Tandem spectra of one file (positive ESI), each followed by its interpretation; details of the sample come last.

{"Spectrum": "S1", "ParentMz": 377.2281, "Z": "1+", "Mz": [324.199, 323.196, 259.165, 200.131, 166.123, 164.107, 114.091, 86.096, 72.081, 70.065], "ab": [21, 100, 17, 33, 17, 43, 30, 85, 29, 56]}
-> Likely formula C17H32N2O7 ([M+H]+, ion C17H33N2O7+). (p = 0.87). Retention 116 s.
Peak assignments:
- 323.196 C17H27N2O4+ (3 H2O lost)
- 259.165 C12H23N2O4+
- 166.123 C10H16NO+
- 164.107 C10H14NO+
- 114.091 C6H12NO+
- 86.096 C5H12N+
- 72.081 C4H10N+
- 70.065 C4H8N+

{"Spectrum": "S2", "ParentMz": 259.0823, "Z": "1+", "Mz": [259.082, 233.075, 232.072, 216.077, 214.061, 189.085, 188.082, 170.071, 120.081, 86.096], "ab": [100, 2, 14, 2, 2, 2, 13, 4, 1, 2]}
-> Likely formula C12H10N4O3 ([M+H]+, ion C12H11N4O3+). (p = 0.85). Retention 120 s.
Ranked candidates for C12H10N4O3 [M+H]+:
- 17% 11-hydroxylumichrome, Cc1cc2nc3[nH]c(=O)[nH]c(=O)c3nc2cc1CO
- 4% 8-methoxy-7-methyl-1H-benzo[g]pteridine-2,4-dione, COc1cc2nc3[nH]c(=O)[nH]c(=O)c3nc2cc1C
- 3% 8-(hydroxymethyl)-7-methyl-1H-benzo[g]pteridine-2,4-dione, Cc1cc2nc3c(=O)[nH]c(=O)nc-3[nH]c2cc1CO (in silico)
- 76% something else
Peak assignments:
- 259.082 C12H11N4O3+ (precursor)
- 232.072 C11H10N3O3+ (HCN lost)
- 216.077 C11H10N3O2+ (HNCO lost)
- 214.061 C11H8N3O2+ (CH3NO lost)
- 188.082 C10H10N3O+ (C2HNO2 lost)
- 170.071 C10H8N3+ (C2H3NO3 lost)

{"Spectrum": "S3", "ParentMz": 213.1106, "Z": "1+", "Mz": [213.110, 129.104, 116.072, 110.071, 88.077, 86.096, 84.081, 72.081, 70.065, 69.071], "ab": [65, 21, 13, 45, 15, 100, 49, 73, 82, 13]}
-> Small ions: 88.077 C4H10NO+, 84.081 C5H10N+, 72.081 C4H10N+, 70.065 C4H8N+, 69.071 C5H9+. Formula: undetermined. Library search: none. Retention 115 s.

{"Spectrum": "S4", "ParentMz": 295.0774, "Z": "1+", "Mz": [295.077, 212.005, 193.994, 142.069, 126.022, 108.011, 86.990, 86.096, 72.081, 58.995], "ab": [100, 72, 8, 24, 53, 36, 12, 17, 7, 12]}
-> Likely formula C10H18N2O4S2 ([M+H]+, ion C10H19N2O4S2+). Likely class: Carboxylic acids and derivatives. (p = 0.81). Retention 121 s.
Ranked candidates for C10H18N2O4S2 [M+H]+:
- 48% CCC(C)C1=NC(C(=O)NCCS(=O)(=O)O)CS1
- 52% something else
Peak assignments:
- 295.077 C10H19N2O4S2+ (precursor)
- 212.005 C5H10NO4S2+ (C5H9N lost)
- 193.994 C5H8NO3S2+
- 142.069 C7H12NS+
- 126.022 C2H8NO3S+
- 108.011 C2H6NO2S+
- 86.990 C3H3OS+
- 86.096 C5H12N+
- 72.081 C4H10N+
- 58.995 C2H3S+

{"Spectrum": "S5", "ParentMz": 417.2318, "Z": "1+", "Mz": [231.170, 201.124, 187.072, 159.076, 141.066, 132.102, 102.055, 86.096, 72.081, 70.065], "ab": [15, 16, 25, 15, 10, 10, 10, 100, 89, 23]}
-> Likely formula C18H32N4O7 ([M+H]+, ion C18H33N4O7+). A better scan would help confirm this. (p = 0.90). Retention 114 s.
Peak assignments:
- 231.170 C11H23N2O3+
- 201.124 C9H17N2O3+
- 187.072 C7H11N2O4+
- 159.076 C6H11N2O3+
- 141.066 C6H9N2O2+
- 132.102 C6H14NO2+
- 102.055 C4H8NO2+
- 86.096 C5H12N+
- 72.081 C4H10N+
- 70.065 C4H8N+

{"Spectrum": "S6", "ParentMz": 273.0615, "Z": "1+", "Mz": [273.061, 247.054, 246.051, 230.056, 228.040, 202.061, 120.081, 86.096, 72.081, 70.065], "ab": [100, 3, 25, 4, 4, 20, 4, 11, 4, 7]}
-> Likely formula C12H8N4O4 ([M+H]+, ion C12H9N4O4+). (p = 0.85). Retention 119 s.
Ranked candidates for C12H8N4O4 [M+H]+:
- 10% 5-methyl-[1,3]benzodioxolo[5,6-g]pteridine-7,9-dione, Cn1c2nc(=O)[nH]c(=O)c-2nc2cc3c(cc21)OCO3
- 8% 7-methyl-2,4-dioxo-1H-benzo[g]pteridine-8-carboxylic acid, Cc1cc2nc3c(=O)[nH]c(=O)[nH]c3nc2cc1C(=O)O
- 7% 8-methyl-2,4-dioxo-1H-benzo[g]pteridine-7-carboxylic acid, Cc1cc2nc3[nH]c(=O)[nH]c(=O)c3nc2cc1C(=O)O
- 75% something else
Peak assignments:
- 273.061 C12H9N4O4+ (precursor)
- 246.051 C11H8N3O4+ (HCN lost)
- 230.056 C11H8N3O3+ (HNCO lost)
- 228.040 C11H6N3O3+ (CH3NO lost)
- 202.061 C10H8N3O2+ (C2HNO2 lost)

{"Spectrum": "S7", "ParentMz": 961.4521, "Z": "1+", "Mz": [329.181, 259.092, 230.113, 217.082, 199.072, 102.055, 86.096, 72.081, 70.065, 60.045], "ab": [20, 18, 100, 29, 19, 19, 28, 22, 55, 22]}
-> [M+H]+ of C39H64N10O18; a weak lead is CCC(C)C(NC(=O)C(CCC(=O)O)NC(=O)C(CCC(=O)O)NC(=O)C(CO)NC(=O)C(CO)NC(=O)C(N)CO)C(=O)NC(C(=O)N1CCCC1C(=O)NC(CC(N)=O)C(=O)O)C(C)C or something close to it. (p = 0.52). Retention 122 s.
Ranked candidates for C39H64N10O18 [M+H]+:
- 12% CCC(C)C(NC(=O)C(CCC(=O)O)NC(=O)C(CCC(=O)O)NC(=O)C(CO)NC(=O)C(CO)NC(=O)C(N)CO)C(=O)NC(C(=O)N1CCCC1C(=O)NC(CC(N)=O)C(=O)O)C(C)C
- 3% CC(C)CC(NC(=O)C(CCC(=O)O)NC(=O)C(CCC(=O)O)NC(=O)C(CO)NC(=O)C(CO)NC(=O)C(N)CO)C(=O)NC(C(=O)N1CCCC1C(=O)NC(CC(N)=O)C(=O)O)C(C)C (in silico)
- 85% something else
Peak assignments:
- 102.055 C4H8NO2+
- 86.096 C5H12N+
- 72.081 C4H10N+
- 70.065 C4H8N+
- 60.045 C2H6NO+

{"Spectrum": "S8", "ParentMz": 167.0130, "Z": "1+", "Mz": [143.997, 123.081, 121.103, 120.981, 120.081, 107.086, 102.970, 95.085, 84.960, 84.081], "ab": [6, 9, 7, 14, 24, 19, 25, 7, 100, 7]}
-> Probably not a sample metabolite as such: calcium adduct ion, CaC5H7N2O2+. (p = 0.54). Retention 115 s.

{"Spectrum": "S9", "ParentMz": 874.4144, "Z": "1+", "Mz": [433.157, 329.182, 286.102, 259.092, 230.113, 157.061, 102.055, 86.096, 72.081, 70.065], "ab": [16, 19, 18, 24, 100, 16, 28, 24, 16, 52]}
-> Likely formula C36H59N9O16 ([M+H]+, ion C36H60N9O16+). (p = 0.89). Retention 122 s.
Peak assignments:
- 157.061 C6H9N2O3+
- 102.055 C4H8NO2+
- 86.096 C5H12N+
- 72.081 C4H10N+
- 70.065 C4H8N+

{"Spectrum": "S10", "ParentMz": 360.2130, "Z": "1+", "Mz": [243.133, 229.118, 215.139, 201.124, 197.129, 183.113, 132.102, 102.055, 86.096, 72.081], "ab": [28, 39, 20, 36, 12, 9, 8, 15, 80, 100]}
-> Likely formula C16H29N3O6 ([M+H]+, ion C16H30N3O6+). (p = 1.00). Retention 119 s.
Ranked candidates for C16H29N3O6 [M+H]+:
- 7% Val-Glu-Ile, CCC(C)C(NC(=O)C(CCC(=O)O)NC(=O)C(N)C(C)C)C(=O)O
- 3% Glu-Val-Ile, CCC(C)C(NC(=O)C(NC(=O)C(N)CCC(=O)O)C(C)C)C(=O)O
- 90% something else
Peak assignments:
- 243.133 C11H19N2O4+
- 229.118 C10H17N2O4+
- 215.139 C10H19N2O3+
- 201.124 C9H17N2O3+
- 197.129 C10H17N2O2+
- 183.113 C9H15N2O2+
- 132.102 C6H14NO2+
- 102.055 C4H8NO2+
- 86.096 C5H12N+
- 72.081 C4H10N+

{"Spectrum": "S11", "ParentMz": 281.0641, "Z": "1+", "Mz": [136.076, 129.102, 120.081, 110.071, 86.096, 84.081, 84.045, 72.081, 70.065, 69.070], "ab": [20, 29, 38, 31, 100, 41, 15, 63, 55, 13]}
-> Best ion formula, uncertain: C12H10N4NaO3+. Another ion of the same compound would help confirm this. Retention 121 s.

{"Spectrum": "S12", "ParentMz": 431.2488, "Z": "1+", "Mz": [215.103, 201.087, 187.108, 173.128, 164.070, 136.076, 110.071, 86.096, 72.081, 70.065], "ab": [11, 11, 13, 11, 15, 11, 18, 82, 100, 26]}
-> [M+H]+ of C19H34N4O7; a weak lead is CCC(C)C(N)C(=O)NC(C)C(=O)NC(C(=O)NC(CCC(=O)O)C(=O)O)C(C)C or something close to it. (p = 0.51). Retention 117 s.
Peak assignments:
- 215.103 C9H15N2O4+
- 201.087 C8H13N2O4+
- 187.108 C8H15N2O3+
- 173.128 C8H17N2O2+
- 164.070 C9H10NO2+
- 136.076 C8H10NO+
- 110.071 C5H8N3+
- 86.096 C5H12N+
- 72.081 C4H10N+
- 70.065 C4H8N+

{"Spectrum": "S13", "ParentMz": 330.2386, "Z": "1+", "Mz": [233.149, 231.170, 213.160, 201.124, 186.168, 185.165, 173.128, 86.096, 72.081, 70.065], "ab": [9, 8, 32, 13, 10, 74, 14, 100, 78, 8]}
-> Likely formula C16H31N3O4 ([M+H]+, ion C16H32N3O4+). (p = 0.98). Retention 122 s.
Ranked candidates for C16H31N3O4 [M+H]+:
- 11% Leu-Val-Val, CC(C)CC(N)C(=O)NC(C(=O)NC(C(=O)O)C(C)C)C(C)C
- 5% Ile-Val-Val, CCC(C)C(N)C(=O)NC(C(=O)NC(C(=O)O)C(C)C)C(C)C
- 5% Val-Ile-Val, CCC(C)C(NC(=O)C(N)C(C)C)C(=O)NC(C(=O)O)C(C)C
- 3% Val-Leu-Val, CC(C)CC(NC(=O)C(N)C(C)C)C(=O)NC(C(=O)O)C(C)C
- 76% something else
Peak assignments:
- 233.149 C10H21N2O4+ (C6H11N lost)
- 231.170 C11H23N2O3+ (C5H9NO lost)
- 213.160 C11H21N2O2+
- 201.124 C9H17N2O3+
- 185.165 C10H21N2O+
- 173.128 C8H17N2O2+
- 86.096 C5H12N+
- 72.081 C4H10N+
- 70.065 C4H8N+

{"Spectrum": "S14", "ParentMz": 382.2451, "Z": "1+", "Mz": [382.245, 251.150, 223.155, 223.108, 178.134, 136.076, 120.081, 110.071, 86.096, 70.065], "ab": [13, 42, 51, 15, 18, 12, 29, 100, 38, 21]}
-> [M+H]+ of C18H31N5O4; a weak lead is CCC(C)C(NC(=O)C(Cc1cnc[nH]1)NC(=O)C(N)CC(C)C)C(=O)O or something close to it. (p = 0.52). Retention 123 s.
Peak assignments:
- 382.245 C18H32N5O4+ (precursor)
- 251.150 C12H19N4O2+
- 223.155 C11H19N4O+
- 223.108 C11H15N2O3+
- 178.134 C10H16N3+
- 136.076 C8H10NO+
- 120.081 C8H10N+
- 110.071 C5H8N3+
- 86.096 C5H12N+
- 70.065 C4H8N+

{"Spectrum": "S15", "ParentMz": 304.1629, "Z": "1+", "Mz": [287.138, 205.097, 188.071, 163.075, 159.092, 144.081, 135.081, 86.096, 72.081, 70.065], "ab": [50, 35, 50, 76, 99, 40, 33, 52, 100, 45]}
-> [M+H]+ of C16H21N3O3; a weak lead is tryptophylvaline, CC(C)C(NC(=O)C(N)Cc1c[nH]c2ccccc12)C(=O)O or something close to it. A better scan would help confirm this. (p = 0.54). Retention 120 s.
Ranked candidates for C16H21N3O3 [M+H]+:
- 54% tryptophylvaline, CC(C)C(NC(=O)C(N)Cc1c[nH]c2ccccc12)C(=O)O
- 46% something else
Peak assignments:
- 287.138 C16H19N2O3+ (NH3 lost)
- 205.097 C11H13N2O2+ (C5H9NO lost)
- 188.071 C11H10NO2+
- 163.075 C10H11O2+
- 159.092 C10H11N2+
- 144.081 C10H10N+
- 135.081 C9H11O+
- 86.096 C5H12N+
- 72.081 C4H10N+
- 70.065 C4H8N+

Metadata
Source: Mus musculus
Acquired on: Q-Exactive
Preparation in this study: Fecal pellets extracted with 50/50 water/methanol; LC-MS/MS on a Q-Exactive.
Run details: time: collection 5; material: feces; treatment: room air control; setting: On counter; cage: 4; medium: high-fat diet; latitude and longitude as deposited: 32.84 N, 117.26 W; genotype: LDLR knockout; extract: 50/50 water/methanol; dose: 8 weeks
Data set: Mouse Fecal Metabolites
